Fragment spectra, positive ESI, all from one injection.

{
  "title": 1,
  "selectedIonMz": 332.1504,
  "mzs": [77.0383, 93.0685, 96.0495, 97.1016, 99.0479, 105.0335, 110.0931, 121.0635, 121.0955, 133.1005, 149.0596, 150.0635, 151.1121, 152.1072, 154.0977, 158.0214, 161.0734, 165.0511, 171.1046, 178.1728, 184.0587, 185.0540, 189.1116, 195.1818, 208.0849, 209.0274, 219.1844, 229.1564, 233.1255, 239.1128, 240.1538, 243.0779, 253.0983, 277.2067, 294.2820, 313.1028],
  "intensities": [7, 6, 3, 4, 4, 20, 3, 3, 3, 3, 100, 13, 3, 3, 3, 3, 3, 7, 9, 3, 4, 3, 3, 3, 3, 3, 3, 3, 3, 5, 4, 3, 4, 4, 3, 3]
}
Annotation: Composition C18H22NO5+; not identified further. This scan alone may not settle the call. Estimated probability 0.96. Retention 4.0 min.
Annotated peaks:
- m/z 77.0383 C6H5+
- m/z 105.0335 C7H5O+
- m/z 149.0596 C9H9O2+

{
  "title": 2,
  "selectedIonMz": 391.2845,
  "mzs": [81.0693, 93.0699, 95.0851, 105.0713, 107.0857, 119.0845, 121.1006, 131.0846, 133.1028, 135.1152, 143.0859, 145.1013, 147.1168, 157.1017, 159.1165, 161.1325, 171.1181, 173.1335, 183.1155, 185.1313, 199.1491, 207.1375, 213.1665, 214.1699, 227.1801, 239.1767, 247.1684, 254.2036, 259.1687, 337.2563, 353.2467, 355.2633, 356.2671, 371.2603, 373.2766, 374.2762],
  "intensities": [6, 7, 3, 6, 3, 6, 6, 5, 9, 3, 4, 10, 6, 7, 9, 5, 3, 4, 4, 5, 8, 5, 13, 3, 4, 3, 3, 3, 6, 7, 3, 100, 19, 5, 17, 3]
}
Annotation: [M+H-H2O]+ of C24H40O5; probably cholic acid, CC(CCC(=O)O)C1CCC2C3C(O)CC4CC(O)CCC4(C)C3CC(O)C12C or a near isomer. Likely class: Steroids and steroid derivatives. Estimated probability 0.75. Retention 3.9 min.
Chance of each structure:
- cholic acid, CC(CCC(=O)O)C1CCC2C3C(O)CC4CC(O)CCC4(C)C3CC(O)C12C as [M+H-H2O]+ 0.36
- CC(CCC(=O)O)C1CCC2C3CCC4CC(O)CCC4(C)C34OC4CC12C as [M+H]+ 0.04
- 3beta-Hydroxy-11-oxo-5beta-cholan-24-oic Acid, CC(CCC(=O)O)C1CCC2C3CCC4CC(O)CCC4(C)C3C(=O)CC12C as [M+H]+ 0.04
- CC(CCC(=O)O)C1CCC2C3C(O)CC4CC(O)CCC4(C)C3C(O)CC12C as [M+H-H2O]+ 0.04
- 3alpha,12alpha,15alpha-Trihydroxy-5beta-cholan-24-oic Acid, CC(CCC(=O)O)C1CC(O)C2C3CCC4CC(O)CCC4(C)C3CC(O)C12C as [M+H-H2O]+ 0.04
- not listed 0.48
Annotated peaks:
- m/z 81.0693 C6H9+
- m/z 93.0699 C7H9+
- m/z 119.0845 C9H11+
- m/z 121.1006 C9H13+
- m/z 131.0846 C10H11+
- m/z 145.1013 C11H13+
- m/z 147.1168 C11H15+
- m/z 157.1017 C12H13+
- m/z 159.1165 C12H15+
- m/z 161.1325 C12H17+
- m/z 185.1313 C14H17+
- m/z 207.1375 C13H19O2+
- m/z 259.1687 C17H23O2+
- m/z 355.2633 C24H35O2+

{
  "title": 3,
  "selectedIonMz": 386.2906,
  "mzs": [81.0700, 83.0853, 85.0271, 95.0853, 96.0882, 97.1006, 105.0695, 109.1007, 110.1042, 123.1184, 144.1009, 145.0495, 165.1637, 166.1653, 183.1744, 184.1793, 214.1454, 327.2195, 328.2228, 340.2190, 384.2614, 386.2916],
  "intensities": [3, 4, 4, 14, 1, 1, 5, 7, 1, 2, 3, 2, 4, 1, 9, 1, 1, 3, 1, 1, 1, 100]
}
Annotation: Ion C21H40NO5+, likely [M+H]+ of C21H39NO5; structure open. Estimated probability 0.84. Retention 4.0 min.
Annotated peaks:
- m/z 81.0700 C6H9+
- m/z 83.0853 C6H11+
- m/z 95.0853 C7H11+
- m/z 97.1006 C7H13+
- m/z 105.0695 C8H9+
- m/z 109.1007 C8H13+
- m/z 144.1009 C7H14NO2+
- m/z 145.0495 C6H9O4+
- m/z 165.1637 C12H21+
- m/z 183.1744 C12H23O+
- m/z 386.2916 precursor

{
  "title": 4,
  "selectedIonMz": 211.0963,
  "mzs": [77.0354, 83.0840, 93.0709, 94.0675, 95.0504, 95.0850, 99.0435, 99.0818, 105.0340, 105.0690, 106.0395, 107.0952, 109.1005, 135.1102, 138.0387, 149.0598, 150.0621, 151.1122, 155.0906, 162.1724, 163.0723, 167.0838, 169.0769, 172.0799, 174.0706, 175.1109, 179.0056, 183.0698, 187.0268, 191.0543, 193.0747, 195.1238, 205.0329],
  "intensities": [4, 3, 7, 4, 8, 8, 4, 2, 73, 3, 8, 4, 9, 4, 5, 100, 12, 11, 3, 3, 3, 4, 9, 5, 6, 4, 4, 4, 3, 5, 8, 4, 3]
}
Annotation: Ion C11H15O4+, likely [M+H]+ of C11H14O4; structure open. This scan alone may not settle the call. Estimated probability 0.89. Retention 3.8 min.
Chance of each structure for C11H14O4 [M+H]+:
- 2-(2-Hydroxyethoxy)ethyl benzoate, O=C(OCCOCCO)c1ccccc1 0.39
- 2-(methoxymethoxy)ethyl benzoate, COCOCCOC(=O)c1ccccc1 0.14
- not listed 0.47
Annotated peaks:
- m/z 95.0850 C7H11+
- m/z 99.0435 C5H7O2+
- m/z 105.0340 C7H5O+
- m/z 109.1005 C8H13+
- m/z 149.0598 C9H9O2+

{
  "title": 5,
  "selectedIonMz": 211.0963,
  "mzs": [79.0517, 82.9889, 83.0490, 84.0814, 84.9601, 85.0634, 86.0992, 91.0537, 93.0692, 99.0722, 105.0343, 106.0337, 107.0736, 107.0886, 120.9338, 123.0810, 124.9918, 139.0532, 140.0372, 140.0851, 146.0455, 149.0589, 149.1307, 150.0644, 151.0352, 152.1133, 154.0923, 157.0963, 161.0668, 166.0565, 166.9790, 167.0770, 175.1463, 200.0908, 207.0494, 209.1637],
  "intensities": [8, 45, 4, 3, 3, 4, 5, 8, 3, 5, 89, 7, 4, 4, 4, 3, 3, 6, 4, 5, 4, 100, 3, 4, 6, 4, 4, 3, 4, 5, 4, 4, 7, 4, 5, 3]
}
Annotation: Ion C11H15O4+, likely [M+H]+ of C11H14O4; structure open. Retention 3.9 min.

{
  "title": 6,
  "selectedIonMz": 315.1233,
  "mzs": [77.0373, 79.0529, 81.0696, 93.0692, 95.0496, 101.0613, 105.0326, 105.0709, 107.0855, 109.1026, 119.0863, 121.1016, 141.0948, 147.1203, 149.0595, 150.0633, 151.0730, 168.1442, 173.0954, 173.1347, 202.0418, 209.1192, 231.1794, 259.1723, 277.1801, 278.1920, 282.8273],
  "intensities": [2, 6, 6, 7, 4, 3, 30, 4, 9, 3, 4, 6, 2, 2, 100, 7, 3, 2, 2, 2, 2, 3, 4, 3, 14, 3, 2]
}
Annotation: [M+H]+ of C18H18O5; best candidate, uncertain: Diethylene glycol dibenzoate, O=C(OCCOCCOC(=O)c1ccccc1)c1ccccc1. Estimated probability 0.60. Retention 3.8 min.
Chance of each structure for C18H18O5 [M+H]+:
- Diethylene glycol dibenzoate, O=C(OCCOCCOC(=O)c1ccccc1)c1ccccc1 0.60
- not listed 0.40
Annotated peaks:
- m/z 81.0696 C6H9+
- m/z 93.0692 C7H9+
- m/z 95.0496 C6H7O+
- m/z 105.0326 C7H5O+
- m/z 107.0855 C8H11+
- m/z 121.1016 C9H13+
- m/z 149.0595 C9H9O2+

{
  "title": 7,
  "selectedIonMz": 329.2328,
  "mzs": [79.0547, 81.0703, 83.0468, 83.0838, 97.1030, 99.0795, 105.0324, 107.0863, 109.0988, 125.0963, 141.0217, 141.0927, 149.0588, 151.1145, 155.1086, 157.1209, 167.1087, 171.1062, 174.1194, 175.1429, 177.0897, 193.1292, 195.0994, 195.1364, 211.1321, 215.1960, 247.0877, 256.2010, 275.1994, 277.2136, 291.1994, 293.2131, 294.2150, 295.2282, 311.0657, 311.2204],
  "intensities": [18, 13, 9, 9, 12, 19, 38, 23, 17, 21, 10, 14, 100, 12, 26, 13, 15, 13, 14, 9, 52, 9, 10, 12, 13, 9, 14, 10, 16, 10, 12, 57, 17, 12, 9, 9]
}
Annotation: Ion C18H33O5+, likely [M+H]+ of C18H32O5; structure open. Retention 3.8 min.

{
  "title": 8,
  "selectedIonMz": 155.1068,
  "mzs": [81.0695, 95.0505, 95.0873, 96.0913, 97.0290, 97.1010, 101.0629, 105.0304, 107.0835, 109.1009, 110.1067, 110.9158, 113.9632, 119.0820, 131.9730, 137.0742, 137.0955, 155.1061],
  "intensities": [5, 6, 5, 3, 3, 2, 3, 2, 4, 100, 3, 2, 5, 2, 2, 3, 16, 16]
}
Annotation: Ion C9H15O2+, likely [M+H]+ of C9H14O2; structure open. This scan alone may not settle the call. Estimated probability 0.91. Retention 3.8 min.
Chance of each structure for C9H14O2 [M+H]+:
- 4-methyl-2-propan-2-yl-2,3-dihydropyran-6-one, CC1=CC(=O)OC(C(C)C)C1 0.34
- 2-nonen-4-olide, CCCCCC1C=CC(=O)O1 0.14
- 2-butan-2-yl-2,3-dihydropyran-6-one, CCC(C)C1CC=CC(=O)O1 0.03
- 2-butyl-3-methyl-2H-furan-5-one, CCCCC1OC(=O)C=C1C 0.03
- 2-(3-methylcyclohexen-1-yl)acetic acid, CC1C=C(CC(=O)O)CCC1 0.03
- not listed 0.43
Annotated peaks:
- m/z 81.0695 C6H9+
- m/z 109.1009 C8H13+
- m/z 137.0955 C9H13O+
- m/z 155.1061 precursor

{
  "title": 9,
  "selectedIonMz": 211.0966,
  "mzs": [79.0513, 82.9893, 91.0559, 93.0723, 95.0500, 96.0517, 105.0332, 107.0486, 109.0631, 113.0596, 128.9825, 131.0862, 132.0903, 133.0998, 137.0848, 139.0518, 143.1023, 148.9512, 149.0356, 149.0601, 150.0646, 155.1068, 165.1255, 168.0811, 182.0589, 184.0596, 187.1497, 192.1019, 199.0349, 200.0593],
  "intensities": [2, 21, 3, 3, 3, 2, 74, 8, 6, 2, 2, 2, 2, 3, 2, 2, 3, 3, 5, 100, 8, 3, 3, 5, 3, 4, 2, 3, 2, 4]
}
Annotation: Ion C11H15O4+, likely [M+H]+ of C11H14O4; structure open. This scan alone may not settle the call. Estimated probability 0.83. Retention 3.9 min.
Chance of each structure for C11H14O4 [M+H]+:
- 2-(2-Hydroxyethoxy)ethyl benzoate, O=C(OCCOCCO)c1ccccc1 0.30
- 2-(methoxymethoxy)ethyl benzoate, COCOCCOC(=O)c1ccccc1 0.04
- not listed 0.66
Annotated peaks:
- m/z 105.0332 C7H5O+
- m/z 107.0486 C7H7O+
- m/z 149.0601 C9H9O2+

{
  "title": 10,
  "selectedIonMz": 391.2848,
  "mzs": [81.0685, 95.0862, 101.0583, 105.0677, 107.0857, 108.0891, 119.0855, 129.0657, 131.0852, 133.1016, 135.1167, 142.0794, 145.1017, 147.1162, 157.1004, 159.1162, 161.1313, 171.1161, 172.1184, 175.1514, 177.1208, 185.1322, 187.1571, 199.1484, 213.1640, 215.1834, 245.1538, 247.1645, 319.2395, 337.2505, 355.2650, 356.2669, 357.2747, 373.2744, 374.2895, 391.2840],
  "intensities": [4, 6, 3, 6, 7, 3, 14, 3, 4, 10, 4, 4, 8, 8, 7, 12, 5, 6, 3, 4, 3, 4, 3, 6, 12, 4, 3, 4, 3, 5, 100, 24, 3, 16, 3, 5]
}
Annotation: Composition C24H39O4+; not identified further. Retention 4.0 min.

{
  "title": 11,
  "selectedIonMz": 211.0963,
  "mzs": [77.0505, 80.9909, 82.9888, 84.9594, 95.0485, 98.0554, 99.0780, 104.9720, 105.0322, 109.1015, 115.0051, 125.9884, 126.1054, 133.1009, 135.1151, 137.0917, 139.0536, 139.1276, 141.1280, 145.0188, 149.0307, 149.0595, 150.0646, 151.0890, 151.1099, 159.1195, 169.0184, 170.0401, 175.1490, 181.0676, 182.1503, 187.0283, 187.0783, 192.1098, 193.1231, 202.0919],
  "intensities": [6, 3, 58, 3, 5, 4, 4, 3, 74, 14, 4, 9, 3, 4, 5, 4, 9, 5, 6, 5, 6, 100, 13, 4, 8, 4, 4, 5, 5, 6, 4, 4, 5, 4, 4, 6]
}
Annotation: Composition C11H15O4+; not identified further. This scan alone may not settle the call. Retention 3.9 min.

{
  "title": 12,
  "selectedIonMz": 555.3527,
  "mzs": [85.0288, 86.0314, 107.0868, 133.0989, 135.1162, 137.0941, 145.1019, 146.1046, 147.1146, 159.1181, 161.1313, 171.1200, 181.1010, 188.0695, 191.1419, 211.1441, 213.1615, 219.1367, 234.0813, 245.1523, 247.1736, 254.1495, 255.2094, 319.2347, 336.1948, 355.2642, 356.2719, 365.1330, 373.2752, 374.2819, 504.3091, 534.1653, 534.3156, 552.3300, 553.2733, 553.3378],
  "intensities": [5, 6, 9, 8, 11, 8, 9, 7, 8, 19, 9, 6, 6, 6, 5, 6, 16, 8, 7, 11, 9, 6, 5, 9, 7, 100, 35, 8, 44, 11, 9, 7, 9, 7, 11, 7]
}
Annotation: Best ion formula, uncertain: C30H51O9+. Retention 3.9 min.

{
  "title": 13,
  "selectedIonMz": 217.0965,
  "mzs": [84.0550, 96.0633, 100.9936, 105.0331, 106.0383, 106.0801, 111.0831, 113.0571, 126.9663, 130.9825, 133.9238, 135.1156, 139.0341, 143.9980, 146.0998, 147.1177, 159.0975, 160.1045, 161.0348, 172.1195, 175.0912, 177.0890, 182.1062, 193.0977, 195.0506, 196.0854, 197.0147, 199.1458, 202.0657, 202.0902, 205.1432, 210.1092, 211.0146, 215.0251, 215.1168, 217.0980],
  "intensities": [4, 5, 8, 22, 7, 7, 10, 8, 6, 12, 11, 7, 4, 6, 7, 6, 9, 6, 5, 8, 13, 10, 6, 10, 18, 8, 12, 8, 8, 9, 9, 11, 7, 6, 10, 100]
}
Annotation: Best ion formula, uncertain: C12H13N2O2+. This scan alone may not settle the call. Retention 3.9 min.

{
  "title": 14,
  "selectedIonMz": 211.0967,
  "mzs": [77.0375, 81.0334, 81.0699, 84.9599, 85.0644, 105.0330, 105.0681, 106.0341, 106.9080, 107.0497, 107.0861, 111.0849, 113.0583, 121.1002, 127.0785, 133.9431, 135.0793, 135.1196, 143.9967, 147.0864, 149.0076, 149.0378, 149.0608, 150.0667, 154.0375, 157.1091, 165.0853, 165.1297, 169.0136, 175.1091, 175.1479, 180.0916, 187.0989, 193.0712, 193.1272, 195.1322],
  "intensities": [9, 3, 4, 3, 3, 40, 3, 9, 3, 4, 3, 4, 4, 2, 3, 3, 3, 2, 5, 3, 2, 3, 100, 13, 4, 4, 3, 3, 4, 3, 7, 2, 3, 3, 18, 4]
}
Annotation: Best ion formula, uncertain: C11H15O4+. Retention 3.8 min.

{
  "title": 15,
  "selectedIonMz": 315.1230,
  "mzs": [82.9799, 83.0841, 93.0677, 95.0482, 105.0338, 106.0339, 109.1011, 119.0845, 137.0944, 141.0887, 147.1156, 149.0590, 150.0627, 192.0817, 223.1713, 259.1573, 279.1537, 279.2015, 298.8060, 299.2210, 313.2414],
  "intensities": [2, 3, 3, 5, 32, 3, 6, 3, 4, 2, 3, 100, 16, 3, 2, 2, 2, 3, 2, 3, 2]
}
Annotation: [M+H]+ of C18H18O5; a weak lead is Diethylene glycol dibenzoate, O=C(OCCOCCOC(=O)c1ccccc1)c1ccccc1 or something close to it. This scan alone may not settle the call. Estimated probability 0.62. Retention 4.0 min.
Chance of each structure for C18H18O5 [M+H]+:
- Diethylene glycol dibenzoate, O=C(OCCOCCOC(=O)c1ccccc1)c1ccccc1 0.40
- not listed 0.60
Annotated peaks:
- m/z 95.0482 C6H7O+
- m/z 105.0338 C7H5O+
- m/z 109.1011 C8H13+
- m/z 149.0590 C9H9O2+

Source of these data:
Organism: Homo sapiens
Acquired on: maXis
Run details: extract: ethanol extraction; recent antibiotic use: <12 months; material: stool
Project: CMI - UVA Fecal Metabolomics 10.11.2018
